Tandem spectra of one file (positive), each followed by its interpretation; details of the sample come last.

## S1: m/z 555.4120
74.0971 23 C4H12N+
96.0815 12 C6H10N+
114.0917 100 C6H12NO+
146.1179 6 C7H16NO2+
206.1175 10 C12H16NO2+
224.1283 13 C12H18NO3+
227.1755 7 C12H23N2O2+
228.1602 16 C12H22NO3+
242.1745 21
259.2020 8 C13H27N2O3+
341.2430 6
355.2579 9
464.3100 9
482.3234 48 C25H44N3O6+ loss of C4H11N
Annotation: Ion C29H55N4O6+, likely [M+H]+ of C29H54N4O6; structure open. This scan alone may not settle the call. Confidence 0.86. RT 5.5 min.
Structure candidates for C29H54N4O6 [M+H]+, most likely first: CCCCC(=O)NCCCCCC(=O)NCCCCCC(=O)NCCCCCC(=O)NCCCCCC(=O)O (in silico): 13%; not listed: 87%

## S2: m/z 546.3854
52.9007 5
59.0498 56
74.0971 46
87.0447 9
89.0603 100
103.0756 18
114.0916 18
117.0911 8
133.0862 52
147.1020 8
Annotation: Small ions: 147.1020 C7H15O3+, 133.0862 C6H13O3+, 117.0911 C6H13O2+, 114.0916 C6H12NO+, 103.0756 C5H11O2+, 89.0603 C4H9O2+, 87.0447 C4H7O2+, 74.0971 C4H12N+, 59.0498 C3H7O+. RT 5.6 min.

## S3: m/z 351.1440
74.0969 74
107.0861 75 C8H11+
133.1013 64 C10H13+
157.1008 75 C12H13+ loss of C6H10O7
159.1168 63 C12H15+ loss of C6H8O7
171.1168 64 C13H15+ loss of C5H8O7
187.1117 70 C13H15O+ loss of C5H8O6
227.1061 66
245.1168 94
287.1281 70 C17H19O4+ loss of CH2O2 + H2O
287.1643 71
305.1379 100
333.1327 65
351.1438 74 C18H23O7+ precursor
Annotation: Ion C18H23O7+, likely [M+H]+ of C18H22O7; structure open. Confidence 0.83. RT 5.6 min.

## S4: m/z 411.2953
57.0341 6 C3H5O+
59.0499 100 C3H7O+
74.0971 15
103.0758 15 C5H11O2+
114.0917 6
117.0914 13 C6H13O2+
Annotation: Ion C20H43O8+, likely [M+H]+ of C20H42O8; structure open. Confidence 0.77. RT 5.6 min.

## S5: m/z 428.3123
57.0706 6 C4H9+
59.0498 10 C3H7O+
74.0970 65 C4H12N+
96.0812 8 C6H10N+
103.0758 4 C5H11O2+
114.0554 7 C5H8NO2+
114.0916 100 C6H12NO+
129.0913 6 C7H13O2+
146.1176 31 C7H16NO2+
182.1178 4 C10H16NO2+
210.1125 9 C11H16NO3+
355.2226 26
Annotation: Ion formula probably C22H42N3O5+. Confidence 0.55. RT 5.7 min.

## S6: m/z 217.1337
105.0339 100 C7H5O+ loss of C6H12N2
114.0917 29 C6H12NO+ loss of C7H5N
157.1009 5 C12H13+ loss of CH4N2O
171.1167 7
217.1359 23 C13H17N2O+ precursor
Annotation: Ion C13H17N2O+, likely [M+H]+ of C13H16N2O; structure open. Confidence 0.84. RT 5.7 min.
Structure candidates for C13H16N2O [M+H]+, most likely first: N-(3,4,5,6-tetrahydro-2H-azepin-7-yl)benzamide, O=C(NC1=NCCCCC1)c1ccccc1: 18%; N-(1-methylpiperidin-2-ylidene)benzamide, CN1CCCCC1=NC(=O)c1ccccc1: 4%; not listed: 78%

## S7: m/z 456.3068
74.0970 11 C4H12N+
96.0812 27 C6H10N+
100.0761 20 C5H10NO+
114.0916 100 C6H12NO+
154.0861 11 C8H12NO2+
195.1494 17 C11H19N2O+
206.1178 5 C12H16NO2+
222.1602 6 C12H20N3O+
223.1447 10 C12H19N2O2+
241.1546 20 C12H21N2O3+
336.2276 5
354.2381 17
355.2220 15
372.2483 7
Annotation: Ion formula probably C23H42N3O6+. This ion alone may not settle the call. Confidence 0.64. RT 5.7 min.

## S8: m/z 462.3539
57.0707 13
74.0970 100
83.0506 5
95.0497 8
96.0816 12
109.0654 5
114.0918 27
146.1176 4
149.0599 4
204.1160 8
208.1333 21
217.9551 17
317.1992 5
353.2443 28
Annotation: Small ions: 114.0918 C6H12NO+, 109.0654 C7H9O+, 96.0816 C6H10N+, 95.0497 C6H7O+, 74.0970 C4H12N+. RT 5.8 min.

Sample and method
Source given for the study: environmental samples
Instrument: Q Exactive HF
Preparation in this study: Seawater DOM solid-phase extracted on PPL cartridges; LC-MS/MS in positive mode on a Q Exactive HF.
Setting: ocean cast 12
Extract: PPL solid-phase extraction
Material: seawater dissolved organic matter
Method: LC-MS/MS positive mode, Q Exactive HF
Dataset: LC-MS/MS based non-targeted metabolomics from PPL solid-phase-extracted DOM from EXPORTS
